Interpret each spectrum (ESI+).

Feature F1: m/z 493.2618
[379.1953, 3],[328.1867, 3],[318.1501, 9],[282.1425, 4],[281.1134, 7] C13H17N2O5+,[261.1596, 6] C15H21N2O2+,[249.1600, 2],[235.1079, 3]
[233.1677, 5],[229.1545, 5] C11H21N2O3+,[227.1757, 3],[216.0986, 3],[215.1395, 21],[213.1602, 11] C11H21N2O2+,[203.1180, 3],[201.1230, 3]
[200.1400, 3],[187.1079, 3],[186.1683, 3],[185.1651, 23] C10H21N2O+,[166.0863, 10] C9H12NO2+,[159.0769, 3],[136.0759, 10] C8H10NO+,[120.0810, 28]
[118.0861, 3],[116.0708, 7] C5H10NO2+,[114.0915, 3],[110.0715, 5] C5H8N3+,[87.0999, 5],[86.0966, 100] C5H12N+,[84.0809, 7] C5H10N+,[84.0447, 4]
[74.0604, 5] C3H8NO+,[72.0811, 27] C4H10N+,[70.0655, 39] C4H8N+,[69.0702, 3]
-> Ion formula probably C22H38N4NaO7+. This ion alone may not settle the call. Estimated probability 0.52. Retention time: 150 s.

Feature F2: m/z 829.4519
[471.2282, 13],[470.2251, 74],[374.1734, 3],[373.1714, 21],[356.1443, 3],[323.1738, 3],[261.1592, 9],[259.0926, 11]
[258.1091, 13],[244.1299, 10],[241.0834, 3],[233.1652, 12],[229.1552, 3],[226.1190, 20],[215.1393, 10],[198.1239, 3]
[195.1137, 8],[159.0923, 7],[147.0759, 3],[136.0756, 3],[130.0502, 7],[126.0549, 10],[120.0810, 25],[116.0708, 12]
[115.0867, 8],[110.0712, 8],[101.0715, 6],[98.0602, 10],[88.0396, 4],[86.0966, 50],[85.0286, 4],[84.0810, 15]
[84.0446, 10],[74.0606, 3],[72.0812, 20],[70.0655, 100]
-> Low-mass fragments fit 130.0502 C5H8NO3+, 116.0708 C5H10NO2+, 115.0867 C5H11N2O+, 101.0715 C4H9N2O+, 86.0966 C5H12N+, 84.0810 C5H10N+, 84.0446 C4H6NO+, 72.0812 C4H10N+, 70.0655 C4H8N+. Often a marker: 86.0966 (leucine or isoleucine immonium), 84.0810 (lysine or pipecolate immonium), 70.0655 (proline immonium); isomers are possible. Retention time: 149 s.

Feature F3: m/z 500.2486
[500.2487, 100] C23H35N5NaO6+ (precursor),[402.1831, 14],[401.1801, 69],[355.1736, 13] C17H24N4NaO3+,[303.1146, 9],[302.1109, 77],[286.1750, 6],[284.1011, 6]
[272.1613, 5],[256.1064, 11] C12H15N3NaO2+,[230.1576, 7],[229.1548, 44] C11H21N2O3+,[217.1179, 9] C9H17N2O4+,[215.1397, 6],[187.1441, 4] C9H19N2O2+,[183.1496, 5] C10H19N2O+
[177.0549, 5] C10H9O3+,[173.1289, 4] C8H17N2O2+,[171.1132, 9] C8H15N2O2+,[155.0822, 8] C7H11N2O2+,[155.0428, 21] C4H8N2NaO3+,[143.1181, 10] C7H15N2O+,[140.0693, 4],[136.0759, 14] C8H10NO+
[129.1025, 7] C6H13N2O+,[127.0866, 5] C6H11N2O+,[120.0809, 28],[116.0707, 20] C5H10NO2+,[110.0715, 12] C5H8N3+,[102.0552, 7] C4H8NO2+,[86.0966, 74] C5H12N+,[84.0810, 24] C5H10N+
[84.0446, 10] C4H6NO+,[74.0604, 6] C3H8NO+,[72.0812, 34] C4H10N+,[70.0655, 83] C4H8N+
-> Ion C23H35N5NaO6+, likely [M+Na]+ of C23H35N5O6; structure open. Class: Polypeptides. This ion alone may not settle the call. Estimated probability 0.88. Retention time: 150 s.

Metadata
Organism or sample type: Mus musculus
Mass spectrometer: Q Exactive
Strain: C57BL/6N
Method: C18 UHPLC, Q Exactive, positive mode
Material: feces
Study: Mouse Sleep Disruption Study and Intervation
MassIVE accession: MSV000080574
